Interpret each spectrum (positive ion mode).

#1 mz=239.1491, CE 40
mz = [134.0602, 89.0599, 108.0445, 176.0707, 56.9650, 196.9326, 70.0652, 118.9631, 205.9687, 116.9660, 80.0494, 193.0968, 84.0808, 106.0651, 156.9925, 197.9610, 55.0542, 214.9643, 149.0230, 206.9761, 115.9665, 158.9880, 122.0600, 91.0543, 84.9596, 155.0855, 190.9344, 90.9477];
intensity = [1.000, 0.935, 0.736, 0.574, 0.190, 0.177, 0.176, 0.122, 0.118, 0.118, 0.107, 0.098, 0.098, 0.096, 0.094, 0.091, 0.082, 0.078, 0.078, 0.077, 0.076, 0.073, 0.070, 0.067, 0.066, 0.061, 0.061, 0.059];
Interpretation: Low-mass fragments fit 108.0445 C6H6NO+, 89.0599 C4H9O2+, 70.0652 C4H8N+.

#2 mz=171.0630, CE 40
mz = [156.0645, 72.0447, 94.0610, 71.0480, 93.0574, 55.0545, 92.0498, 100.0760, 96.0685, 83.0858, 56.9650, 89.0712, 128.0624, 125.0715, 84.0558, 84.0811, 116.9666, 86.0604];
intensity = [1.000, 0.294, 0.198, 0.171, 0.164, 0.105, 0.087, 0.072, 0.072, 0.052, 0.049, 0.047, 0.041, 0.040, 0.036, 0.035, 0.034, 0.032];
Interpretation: Ion formula probably C6H12NaO4+. This spectrum alone may not be enough to confirm it. Some main peaks are unassigned, so the spectrum may be mixed.

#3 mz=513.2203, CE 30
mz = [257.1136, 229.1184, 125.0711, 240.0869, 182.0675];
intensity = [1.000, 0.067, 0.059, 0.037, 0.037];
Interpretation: Ion formula C22H33N4O10+; adduct and structure open. A better scan would help confirm this.

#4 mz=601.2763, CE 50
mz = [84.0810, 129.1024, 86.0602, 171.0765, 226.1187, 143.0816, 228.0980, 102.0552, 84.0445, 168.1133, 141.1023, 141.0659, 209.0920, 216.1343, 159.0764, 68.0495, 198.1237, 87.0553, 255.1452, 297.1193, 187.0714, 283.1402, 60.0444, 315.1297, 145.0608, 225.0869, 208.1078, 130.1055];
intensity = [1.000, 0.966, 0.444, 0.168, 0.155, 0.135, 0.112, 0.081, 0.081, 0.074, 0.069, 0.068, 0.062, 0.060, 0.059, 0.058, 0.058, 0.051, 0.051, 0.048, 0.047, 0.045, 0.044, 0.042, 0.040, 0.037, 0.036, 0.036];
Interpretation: Low-mass fragments fit 129.1024 C6H13N2O+, 86.0602 C4H8NO+, 84.0810 C5H10N+.

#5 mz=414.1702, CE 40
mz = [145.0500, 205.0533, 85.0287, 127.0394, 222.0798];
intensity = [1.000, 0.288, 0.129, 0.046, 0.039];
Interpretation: Ranked ion formulas (unconfirmed): C18H28N3O6S+ (score 0.29, explains 79%). Low-mass fragments fit 145.0500 C6H9O4+, 85.0287 C4H5O2+.

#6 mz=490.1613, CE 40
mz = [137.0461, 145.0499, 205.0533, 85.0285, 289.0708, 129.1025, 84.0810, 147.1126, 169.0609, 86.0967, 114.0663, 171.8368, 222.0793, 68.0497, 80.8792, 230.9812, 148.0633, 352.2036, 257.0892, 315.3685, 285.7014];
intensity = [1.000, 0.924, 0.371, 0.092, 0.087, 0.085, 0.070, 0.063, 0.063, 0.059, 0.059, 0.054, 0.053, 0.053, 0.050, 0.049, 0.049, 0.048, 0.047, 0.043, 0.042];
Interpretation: Low-mass fragments fit 145.0499 C6H9O4+, 137.0461 C5H5N4O+, 85.0285 C4H5O2+.

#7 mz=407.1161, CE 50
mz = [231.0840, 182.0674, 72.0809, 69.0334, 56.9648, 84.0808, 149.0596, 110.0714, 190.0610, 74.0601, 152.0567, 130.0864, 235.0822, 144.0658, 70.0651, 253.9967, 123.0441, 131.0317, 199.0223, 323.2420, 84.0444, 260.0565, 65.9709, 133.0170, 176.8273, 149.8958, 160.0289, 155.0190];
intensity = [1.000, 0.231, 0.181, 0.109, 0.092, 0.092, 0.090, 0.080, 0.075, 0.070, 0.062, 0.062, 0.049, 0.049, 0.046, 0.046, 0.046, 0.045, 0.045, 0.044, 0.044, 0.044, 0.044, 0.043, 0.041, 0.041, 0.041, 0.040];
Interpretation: Ranked ion formulas (unconfirmed): C12H19N6O10+ (score 0.09, explains 88%). Precursor loses C6H8O6 to 231.0840. Low-mass fragments fit 84.0808 C5H10N+, 72.0809 C4H10N+, 69.0334 C4H5O+.

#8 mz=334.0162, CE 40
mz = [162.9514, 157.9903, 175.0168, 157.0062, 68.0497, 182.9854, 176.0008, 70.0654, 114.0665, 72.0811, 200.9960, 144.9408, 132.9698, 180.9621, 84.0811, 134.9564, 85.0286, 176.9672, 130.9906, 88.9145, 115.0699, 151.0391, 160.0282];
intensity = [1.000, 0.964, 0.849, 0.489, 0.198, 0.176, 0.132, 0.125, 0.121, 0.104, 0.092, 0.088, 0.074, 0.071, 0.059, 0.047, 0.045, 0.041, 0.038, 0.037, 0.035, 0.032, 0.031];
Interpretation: Low-mass fragments fit 114.0665 C4H8N3O+, 70.0654 C4H8N+, 68.0497 C4H6N+.

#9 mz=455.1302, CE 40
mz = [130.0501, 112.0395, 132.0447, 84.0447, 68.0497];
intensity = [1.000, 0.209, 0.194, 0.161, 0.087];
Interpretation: Ion formula probably C19H23N2O11+. A better scan would help confirm this.

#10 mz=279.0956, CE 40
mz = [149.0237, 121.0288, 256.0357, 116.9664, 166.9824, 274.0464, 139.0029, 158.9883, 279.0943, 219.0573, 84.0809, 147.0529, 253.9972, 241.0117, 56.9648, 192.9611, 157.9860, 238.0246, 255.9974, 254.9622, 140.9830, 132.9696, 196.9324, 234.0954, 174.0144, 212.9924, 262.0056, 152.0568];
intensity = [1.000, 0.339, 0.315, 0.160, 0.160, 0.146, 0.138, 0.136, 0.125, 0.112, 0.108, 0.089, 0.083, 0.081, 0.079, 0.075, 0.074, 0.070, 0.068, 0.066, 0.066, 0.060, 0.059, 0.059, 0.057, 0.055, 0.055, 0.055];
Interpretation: C11H16N2NaO5+; most likely C11H16N2O5 as [M+Na]+. No structure assigned. A better scan would help confirm this.
Chance of each structure for C11H16N2O5 [M+Na]+: 1-(beta-Ribofuranosyl)-1,4-dihydronicotinamide, NC(=O)C1=CN(C2OC(CO)C(O)C2O)C=CC1 28%; O=C(NC1OC(CO)C(O)C1O)C1C=CC=NC1 7%; C=C1NC(=O)C(C)=CN1C1OC(CO)C(O)C1O 5%; other 60%

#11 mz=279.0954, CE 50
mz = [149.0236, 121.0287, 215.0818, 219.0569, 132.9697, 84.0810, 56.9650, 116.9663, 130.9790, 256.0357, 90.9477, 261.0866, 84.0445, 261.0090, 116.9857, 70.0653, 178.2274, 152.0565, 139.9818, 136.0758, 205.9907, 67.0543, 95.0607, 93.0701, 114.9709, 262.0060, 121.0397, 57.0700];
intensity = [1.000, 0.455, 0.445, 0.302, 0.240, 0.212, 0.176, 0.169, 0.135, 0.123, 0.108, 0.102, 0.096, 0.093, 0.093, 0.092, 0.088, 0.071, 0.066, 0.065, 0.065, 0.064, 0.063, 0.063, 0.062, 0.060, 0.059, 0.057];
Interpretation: Ion formula C11H16N2NaO5+; adduct and structure open. A better scan would help confirm this.

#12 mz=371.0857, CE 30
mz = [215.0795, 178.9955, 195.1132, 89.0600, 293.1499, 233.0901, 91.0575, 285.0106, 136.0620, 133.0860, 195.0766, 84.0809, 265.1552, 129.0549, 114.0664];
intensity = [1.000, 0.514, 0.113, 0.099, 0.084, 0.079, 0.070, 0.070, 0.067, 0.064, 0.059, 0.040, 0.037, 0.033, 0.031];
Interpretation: Ranked ion formulas (unconfirmed): C13H20KN2O8+ (score 0.24, explains 64%); C16H16N2NaO7+ (score 0.16, explains 66%). Low-mass fragments fit 136.0620 C5H6N5+, 133.0860 C6H13O3+, 89.0600 C4H9O2+.

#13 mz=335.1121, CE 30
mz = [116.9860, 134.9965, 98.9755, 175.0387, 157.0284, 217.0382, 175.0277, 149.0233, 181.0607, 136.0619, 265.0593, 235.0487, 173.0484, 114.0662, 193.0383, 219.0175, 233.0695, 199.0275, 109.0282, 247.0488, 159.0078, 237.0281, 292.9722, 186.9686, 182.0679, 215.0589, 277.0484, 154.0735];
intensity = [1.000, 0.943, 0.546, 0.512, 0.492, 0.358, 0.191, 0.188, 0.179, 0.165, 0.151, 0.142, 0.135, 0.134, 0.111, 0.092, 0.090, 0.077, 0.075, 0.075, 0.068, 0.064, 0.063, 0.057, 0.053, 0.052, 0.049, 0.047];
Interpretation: Reads as calcium adduct ion (CaC11H23N2O7+).

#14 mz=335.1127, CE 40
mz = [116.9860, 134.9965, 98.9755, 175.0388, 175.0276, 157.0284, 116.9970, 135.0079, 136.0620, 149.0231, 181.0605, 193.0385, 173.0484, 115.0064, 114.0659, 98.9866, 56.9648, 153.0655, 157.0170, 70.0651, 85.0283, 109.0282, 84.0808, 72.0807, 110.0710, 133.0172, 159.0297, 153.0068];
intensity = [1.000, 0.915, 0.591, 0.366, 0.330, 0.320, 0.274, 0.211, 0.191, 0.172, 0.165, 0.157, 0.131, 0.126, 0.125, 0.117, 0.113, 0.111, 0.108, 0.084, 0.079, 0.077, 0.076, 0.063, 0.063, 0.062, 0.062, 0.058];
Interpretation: Reads as calcium adduct ion (CaC11H23N2O7+).

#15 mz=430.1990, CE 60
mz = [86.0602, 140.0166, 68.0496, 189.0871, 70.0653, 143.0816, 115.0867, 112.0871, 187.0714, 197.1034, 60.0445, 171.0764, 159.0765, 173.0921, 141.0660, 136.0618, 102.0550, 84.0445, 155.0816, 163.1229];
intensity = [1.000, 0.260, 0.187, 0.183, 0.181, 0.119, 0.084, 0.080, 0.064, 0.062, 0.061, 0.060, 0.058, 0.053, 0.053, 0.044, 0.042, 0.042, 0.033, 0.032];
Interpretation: Low-mass fragments fit 86.0602 C4H8NO+, 70.0653 C4H8N+, 68.0496 C4H6N+.

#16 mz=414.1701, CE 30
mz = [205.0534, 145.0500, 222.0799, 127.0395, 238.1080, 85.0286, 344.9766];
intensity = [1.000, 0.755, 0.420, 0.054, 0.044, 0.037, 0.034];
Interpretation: Ranked ion formulas (unconfirmed): C18H28N3O6S+ (score 0.35, explains 76%). Low-mass fragments fit 145.0500 C6H9O4+, 127.0395 C6H7O3+.

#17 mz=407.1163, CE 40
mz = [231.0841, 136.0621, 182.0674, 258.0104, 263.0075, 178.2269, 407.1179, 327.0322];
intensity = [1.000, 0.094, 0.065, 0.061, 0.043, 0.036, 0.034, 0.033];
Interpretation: Ion formula probably C14H24NaO12+.

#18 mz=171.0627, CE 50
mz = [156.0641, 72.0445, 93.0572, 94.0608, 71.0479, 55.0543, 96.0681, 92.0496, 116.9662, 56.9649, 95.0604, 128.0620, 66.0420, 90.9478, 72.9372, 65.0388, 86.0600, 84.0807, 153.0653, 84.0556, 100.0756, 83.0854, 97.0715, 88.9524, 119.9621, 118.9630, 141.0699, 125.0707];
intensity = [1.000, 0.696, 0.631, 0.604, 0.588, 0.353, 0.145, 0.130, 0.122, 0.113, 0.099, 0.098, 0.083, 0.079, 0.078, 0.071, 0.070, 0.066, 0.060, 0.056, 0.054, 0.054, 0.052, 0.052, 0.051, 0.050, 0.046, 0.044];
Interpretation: Ion formula probably C6H12NaO4+. This spectrum alone may not be enough to confirm it. Some main peaks are unassigned, so the spectrum may be mixed.

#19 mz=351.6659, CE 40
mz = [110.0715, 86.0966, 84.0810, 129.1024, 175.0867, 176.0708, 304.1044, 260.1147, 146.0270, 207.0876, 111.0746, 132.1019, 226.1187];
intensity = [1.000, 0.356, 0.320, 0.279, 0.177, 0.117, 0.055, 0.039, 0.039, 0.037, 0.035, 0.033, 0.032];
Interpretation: Low-mass fragments fit 110.0715 C5H8N3+, 86.0966 C5H12N+, 84.0810 C5H10N+.

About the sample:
Study organism: Homo sapiens
Dataset: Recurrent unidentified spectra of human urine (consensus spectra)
